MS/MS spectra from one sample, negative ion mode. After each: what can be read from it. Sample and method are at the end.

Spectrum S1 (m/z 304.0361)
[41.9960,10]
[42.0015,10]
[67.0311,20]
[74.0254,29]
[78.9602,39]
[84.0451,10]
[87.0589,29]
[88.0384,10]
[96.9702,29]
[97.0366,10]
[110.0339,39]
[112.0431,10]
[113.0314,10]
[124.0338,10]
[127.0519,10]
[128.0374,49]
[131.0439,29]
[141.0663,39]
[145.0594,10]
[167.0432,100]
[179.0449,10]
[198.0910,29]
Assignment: Fragments with one fitting formula: 84.0451 C4H6NO-, 74.0254 C2H4NO2-, 67.0311 C3H3N2-. Elutes at 433 s.

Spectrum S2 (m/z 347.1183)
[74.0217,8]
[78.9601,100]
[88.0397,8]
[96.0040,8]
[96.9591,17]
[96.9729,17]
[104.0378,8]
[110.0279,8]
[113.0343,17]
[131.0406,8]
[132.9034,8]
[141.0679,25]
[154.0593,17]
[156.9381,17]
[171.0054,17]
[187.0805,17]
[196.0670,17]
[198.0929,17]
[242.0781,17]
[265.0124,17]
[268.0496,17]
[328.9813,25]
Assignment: Fragments with one fitting formula: 113.0343 C4H5N2O2-, 88.0397 C3H6NO2-. Elutes at 434 s.

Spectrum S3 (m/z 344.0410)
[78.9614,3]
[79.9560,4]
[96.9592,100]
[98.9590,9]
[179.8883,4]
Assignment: Reads as inorganic or metal-containing ion. Elutes at 437 s.

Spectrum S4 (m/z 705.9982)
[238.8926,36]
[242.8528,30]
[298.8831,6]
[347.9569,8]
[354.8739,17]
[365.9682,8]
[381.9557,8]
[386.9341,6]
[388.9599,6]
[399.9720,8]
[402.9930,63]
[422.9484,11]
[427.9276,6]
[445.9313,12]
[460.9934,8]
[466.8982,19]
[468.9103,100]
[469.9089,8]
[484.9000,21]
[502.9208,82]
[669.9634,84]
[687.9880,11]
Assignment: Mass differences fit C8H13NO5 to 502.9208. Ranked ion formulas (unconfirmed): C27H18BrFN3O14- (94% of fragment height). The spectrum may be mixed. Elutes at 442 s.

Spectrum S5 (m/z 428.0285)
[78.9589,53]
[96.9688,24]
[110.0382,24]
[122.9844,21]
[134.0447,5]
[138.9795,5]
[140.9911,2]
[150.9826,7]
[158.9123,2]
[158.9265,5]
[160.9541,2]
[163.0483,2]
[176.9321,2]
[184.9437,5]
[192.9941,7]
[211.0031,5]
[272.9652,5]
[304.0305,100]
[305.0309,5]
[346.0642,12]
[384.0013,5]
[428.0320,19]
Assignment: Likely formula C11H17N3O11P2 ([M-H]-, ion C11H16N3O11P2-). Elutes at 444 s.
Candidates for C11H17N3O11P2 [M-H]-, with the chance of each: C=COP(=O)(O)OP(=O)(O)OCC1OC(n2ccc(N)nc2=O)C(O)C1O (in silico) (22%); other (78%)
Peaks: 384.0013: C9H12N3O10P2- (loss of C2H4O); 211.0031: C4H9N2O4P2-; 138.9795: C2H4O5P-; 134.0447: C4H8NO4-; 122.9844: C2H4O4P-; 96.9688: H2O4P-; 78.9589: O3P-

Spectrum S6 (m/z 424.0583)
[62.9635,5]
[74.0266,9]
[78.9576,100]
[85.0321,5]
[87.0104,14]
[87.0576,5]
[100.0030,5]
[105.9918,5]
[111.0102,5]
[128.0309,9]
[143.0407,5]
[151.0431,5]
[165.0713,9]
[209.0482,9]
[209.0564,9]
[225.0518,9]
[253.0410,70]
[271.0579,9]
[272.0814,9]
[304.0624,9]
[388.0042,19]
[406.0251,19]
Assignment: Best ion formula, uncertain: C12H20NNaO12P-. This ion alone may not settle the call. The spectrum may be mixed. Elutes at 445 s.
Peaks: 304.0624: C9H15NNaO9-; 128.0309: C3H7NNaO3-; 100.0030: C3H2NO3-; 78.9576: O3P-

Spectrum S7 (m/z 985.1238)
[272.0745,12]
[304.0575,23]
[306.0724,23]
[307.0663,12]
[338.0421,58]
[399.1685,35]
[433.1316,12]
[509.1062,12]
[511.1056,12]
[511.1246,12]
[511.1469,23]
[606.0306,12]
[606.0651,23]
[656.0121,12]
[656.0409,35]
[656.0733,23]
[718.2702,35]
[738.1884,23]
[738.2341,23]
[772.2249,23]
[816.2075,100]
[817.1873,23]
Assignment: Best ion formula, uncertain: C42H33O28-. This scan alone may not settle the call. Elutes at 445 s.

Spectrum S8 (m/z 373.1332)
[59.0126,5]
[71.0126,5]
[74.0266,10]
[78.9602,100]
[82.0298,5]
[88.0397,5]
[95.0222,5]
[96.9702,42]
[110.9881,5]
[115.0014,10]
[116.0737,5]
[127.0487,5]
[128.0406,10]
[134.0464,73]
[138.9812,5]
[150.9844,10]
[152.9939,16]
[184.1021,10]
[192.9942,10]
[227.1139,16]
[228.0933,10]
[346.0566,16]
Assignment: Fragments with one fitting formula: 88.0397 C3H6NO2-, 82.0298 C4H4NO-, 71.0126 C3H3O2-, 59.0126 C2H3O2-. Elutes at 446 s.

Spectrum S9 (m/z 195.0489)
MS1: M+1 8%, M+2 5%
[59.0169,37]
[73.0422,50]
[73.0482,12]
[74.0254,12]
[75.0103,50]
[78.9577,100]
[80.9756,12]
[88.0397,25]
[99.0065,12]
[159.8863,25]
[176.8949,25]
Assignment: Fragments with one fitting formula: 88.0397 C3H6NO2-, 74.0254 C2H4NO2-. Elutes at 447 s.

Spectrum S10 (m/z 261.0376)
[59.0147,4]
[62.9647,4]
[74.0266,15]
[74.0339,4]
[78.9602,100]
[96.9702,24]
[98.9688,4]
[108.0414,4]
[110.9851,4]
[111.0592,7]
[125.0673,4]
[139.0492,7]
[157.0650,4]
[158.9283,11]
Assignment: Likely formula C6H15O9P ([M-H]-, ion C6H14O9P-). Class: Organic phosphoric acids and derivatives. Elutes at 447 s.
Candidates for C6H15O9P [M-H]-, with the chance of each: Sorbitol-6-phosphate, O=P(O)(O)OCC(O)C(O)C(O)C(O)CO (19%); other (81%)
Peaks: 96.9702: H2O4P-; 78.9602: O3P-

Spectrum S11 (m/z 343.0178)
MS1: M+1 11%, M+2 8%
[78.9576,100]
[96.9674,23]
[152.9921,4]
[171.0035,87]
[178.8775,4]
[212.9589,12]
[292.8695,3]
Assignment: Possibly a dimer of the ion at 171.0035. Ranked ion formulas (unconfirmed): C8H12N2O11P- (68% of fragment height). Elutes at 449 s.

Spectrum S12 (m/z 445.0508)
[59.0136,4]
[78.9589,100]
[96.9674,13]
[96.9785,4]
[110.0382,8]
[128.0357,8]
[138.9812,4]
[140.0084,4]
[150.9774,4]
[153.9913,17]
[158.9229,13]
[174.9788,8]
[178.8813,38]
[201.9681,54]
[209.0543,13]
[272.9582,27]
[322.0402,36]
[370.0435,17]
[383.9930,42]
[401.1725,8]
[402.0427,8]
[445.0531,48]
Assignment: Likely Cdp-ethanolamine, NCCOP(=O)(O)OP(=O)(O)OCC1OC(n2ccc(N)nc2=O)C(O)C1O (C11H20N4O11P2, [M-H]-). Class: Pyrimidine nucleotides. Elutes at 449 s.
Candidates for C11H20N4O11P2 [M-H]-, with the chance of each: Cdp-ethanolamine, NCCOP(=O)(O)OP(=O)(O)OCC1OC(n2ccc(N)nc2=O)C(O)C1O (75%); other (25%)
Peaks: 445.0531: C11H19N4O11P2- (precursor); 402.0427: C10H18N3O10P2- (loss of HNCO); 209.0543: C9H9N2O4-; 201.9681: C2H6NO6P2-; 174.9788: C5H4O5P-; 153.9913: C2H5NO5P-; 140.0084: C4H2N3O3-; 128.0357: C5H6NO3-; 78.9589: O3P- metaphosphate; 59.0136: C2H3O2-

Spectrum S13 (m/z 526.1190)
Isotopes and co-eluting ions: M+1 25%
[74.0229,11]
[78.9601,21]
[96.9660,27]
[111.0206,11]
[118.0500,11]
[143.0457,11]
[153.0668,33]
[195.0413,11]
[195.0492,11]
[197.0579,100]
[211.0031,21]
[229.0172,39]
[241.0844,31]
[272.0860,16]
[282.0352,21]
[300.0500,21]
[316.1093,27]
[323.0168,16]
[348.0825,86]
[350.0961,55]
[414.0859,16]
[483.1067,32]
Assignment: Fragments with one fitting formula: 118.0500 C4H8NO3-, 74.0229 C2H4NO2-. Elutes at 450 s.

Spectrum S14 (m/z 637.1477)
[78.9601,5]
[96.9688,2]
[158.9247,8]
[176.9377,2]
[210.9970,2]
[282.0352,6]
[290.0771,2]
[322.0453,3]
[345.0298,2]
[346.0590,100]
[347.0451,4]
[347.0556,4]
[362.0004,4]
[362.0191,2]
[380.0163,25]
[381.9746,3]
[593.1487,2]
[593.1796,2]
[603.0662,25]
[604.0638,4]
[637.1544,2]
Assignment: Likely formula C21H31N6O15P ([M-H]-, ion C21H30N6O15P-). Class: Purine nucleotides. This scan alone may not settle the call. Elutes at 450 s.
Candidates for C21H31N6O15P [M-H]-, with the chance of each: CC(=O)NC1C(O)CC(OP(=O)(O)OCC2OC(n3cnc4c(N)ncnc43)C(O)C2O)(C(=O)O)OC1C(O)C(O)CO (in silico) (14%); other (86%)
Peaks: 637.1544: C21H30N6O15P- (precursor); 78.9601: O3P-

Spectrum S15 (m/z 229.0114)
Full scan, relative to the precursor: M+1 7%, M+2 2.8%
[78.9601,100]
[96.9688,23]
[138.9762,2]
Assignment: Tentatively Ribose-5-phosphate, O=CC(O)C(O)C(O)COP(=O)(O)O (C5H11O8P, [M-H]-). Elutes at 451 s.
Candidates for C5H11O8P [M-H]-, with the chance of each: Ribose-5-phosphate, O=CC(O)C(O)C(O)COP(=O)(O)O (58%); Ribose 5-phosphate, O=P(O)(O)OCC1OC(O)C(O)C1O (8%); other (34%)
Peaks: 96.9688: H2O4P-; 78.9601: O3P-

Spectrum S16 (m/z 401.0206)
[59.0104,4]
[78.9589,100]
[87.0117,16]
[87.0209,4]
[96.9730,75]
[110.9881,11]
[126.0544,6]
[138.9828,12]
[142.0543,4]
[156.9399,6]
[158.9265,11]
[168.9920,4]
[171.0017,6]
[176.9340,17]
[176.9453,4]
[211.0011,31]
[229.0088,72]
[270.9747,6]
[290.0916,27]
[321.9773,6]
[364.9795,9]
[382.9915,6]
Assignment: Reads as inorganic or metal-containing ion. Elutes at 451 s.

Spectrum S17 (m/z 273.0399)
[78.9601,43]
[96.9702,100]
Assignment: Likely formula C7H15O9P ([M-H]-, ion C7H14O9P-). Elutes at 451 s.
Candidates for C7H15O9P [M-H]-, with the chance of each: COP(=O)(O)OC1C(O)C(O)C(O)C(O)C1O (14%); COP(=O)(O)OC1OC(CO)C(O)C(O)C1O (7%); other (79%)
Peaks: 96.9702: H2O4P-; 78.9601: O3P-

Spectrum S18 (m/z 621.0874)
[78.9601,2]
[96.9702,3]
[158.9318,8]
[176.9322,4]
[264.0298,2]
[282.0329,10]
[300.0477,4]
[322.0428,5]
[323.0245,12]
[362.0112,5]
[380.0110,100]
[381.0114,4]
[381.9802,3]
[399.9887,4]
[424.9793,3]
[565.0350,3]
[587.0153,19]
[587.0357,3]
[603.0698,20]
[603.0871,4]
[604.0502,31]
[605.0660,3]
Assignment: Best ion formula, uncertain: C17H27N4O17P2-. Elutes at 452 s.
Peaks: 603.0698: C17H25N4O16P2- (loss of H2O)

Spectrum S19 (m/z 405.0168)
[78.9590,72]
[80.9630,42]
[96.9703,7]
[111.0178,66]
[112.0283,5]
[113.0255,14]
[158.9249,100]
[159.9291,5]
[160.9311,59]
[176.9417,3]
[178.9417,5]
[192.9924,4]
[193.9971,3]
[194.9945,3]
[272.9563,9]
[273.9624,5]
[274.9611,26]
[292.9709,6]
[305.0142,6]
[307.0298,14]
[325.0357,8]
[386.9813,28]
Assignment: Reads as inorganic or metal-containing ion. Elutes at 454 s.

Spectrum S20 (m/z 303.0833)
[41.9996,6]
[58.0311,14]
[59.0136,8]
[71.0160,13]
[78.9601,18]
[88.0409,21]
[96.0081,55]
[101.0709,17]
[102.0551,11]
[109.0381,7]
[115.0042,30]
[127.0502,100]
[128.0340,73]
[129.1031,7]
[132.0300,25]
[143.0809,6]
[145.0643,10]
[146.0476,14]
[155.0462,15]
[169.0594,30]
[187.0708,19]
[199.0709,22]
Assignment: Likely spaglumic acid, CC(=O)NC(CC(=O)O)C(=O)NC(CCC(=O)O)C(=O)O or a close isomer (C11H16N2O8, [M-H]-). This scan alone may not settle the call. Elutes at 457 s.
Candidates for C11H16N2O8 [M-H]-, with the chance of each: spaglumic acid, CC(=O)NC(CC(=O)O)C(=O)NC(CCC(=O)O)C(=O)O (83%); CC(=O)NC(CC(=O)NC(CCC(=O)O)C(=O)O)C(=O)O (3%); other (14%)
Peaks: 199.0709: C8H11N2O4-; 187.0708: C7H11N2O4-; 155.0462: C6H7N2O3-; 145.0643: C10H9O-; 143.0809: C6H11N2O2-; 132.0300: C4H6NO4-; 128.0340: C5H6NO3-; 127.0502: C5H7N2O2-; 115.0042: C4H3O4-; 102.0551: C4H8NO2-; 101.0709: C4H9N2O-; 96.0081: C4H2NO2-; 88.0409: C3H6NO2-; 59.0136: C2H3O2-; 58.0311: C2H4NO-; 41.9996: CNO-

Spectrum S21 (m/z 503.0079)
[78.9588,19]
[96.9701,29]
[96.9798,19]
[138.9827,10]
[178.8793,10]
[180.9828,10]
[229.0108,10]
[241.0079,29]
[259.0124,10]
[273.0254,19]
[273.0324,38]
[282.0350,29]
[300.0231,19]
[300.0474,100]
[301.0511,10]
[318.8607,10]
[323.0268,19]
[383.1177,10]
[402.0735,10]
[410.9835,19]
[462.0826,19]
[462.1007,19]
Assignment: Best ion formula, uncertain: C13H17N2O15P2-. This ion alone may not settle the call. The spectrum may be mixed. Elutes at 458 s.

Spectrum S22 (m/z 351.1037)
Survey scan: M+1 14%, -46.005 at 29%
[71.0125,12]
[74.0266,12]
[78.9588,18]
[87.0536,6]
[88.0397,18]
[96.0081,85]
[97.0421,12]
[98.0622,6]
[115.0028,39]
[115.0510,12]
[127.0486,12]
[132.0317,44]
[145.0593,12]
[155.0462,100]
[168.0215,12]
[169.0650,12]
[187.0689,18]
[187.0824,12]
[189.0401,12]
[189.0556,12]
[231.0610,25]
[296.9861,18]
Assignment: Fragments with one fitting formula: 115.0028 C4H3O4-, 98.0622 C5H8NO-, 88.0397 C3H6NO2-, 71.0125 C3H3O2-. Elutes at 460 s.

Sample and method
Sample origin: Homo sapiens
Instrument: ABI Sciex 6600 TripleTOF
Study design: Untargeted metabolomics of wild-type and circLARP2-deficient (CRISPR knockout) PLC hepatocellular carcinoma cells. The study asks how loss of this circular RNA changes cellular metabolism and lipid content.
Run details: material: Cultured cells; strain: PLC/PRF/5 (PLC) hepatocellular carcinoma cell line; genotype: circLARP2 knockout; chromatography: HILIC; ACQUITY UPLC BEH Amide (100 x 2.1mm,1.7um)
Study: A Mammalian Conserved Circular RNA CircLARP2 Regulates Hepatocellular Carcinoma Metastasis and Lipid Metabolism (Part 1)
